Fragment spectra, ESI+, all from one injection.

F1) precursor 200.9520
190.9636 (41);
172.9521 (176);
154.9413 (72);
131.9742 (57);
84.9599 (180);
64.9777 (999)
Reads as inorganic or metal-containing ion. tR 19.4 min.

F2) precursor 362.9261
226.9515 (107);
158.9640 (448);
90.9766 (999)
Reads as salt cluster ion (C5H5O10Na6+). tR 14.9 min.

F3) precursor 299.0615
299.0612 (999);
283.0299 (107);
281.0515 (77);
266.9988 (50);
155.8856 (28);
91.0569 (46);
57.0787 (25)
Reads as metal adduct ion. tR 11.5 min.

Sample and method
Source: Homo sapiens
Mass spectrometer: Q Exactive
Preparation in this study: NIST SRM 1950 plasma extracted (SPE), analysed on Q Exactive with data-dependent MS2 at varying in-source fragmentation energies.
Sample metadata: material: NIST SRM 1950 reference serum; method: in-source fragmentation 10 eV
Project: Benchmarking dataset - NIST 1950 Serum - Dilutions and in-source fragmentation experiments
Accession: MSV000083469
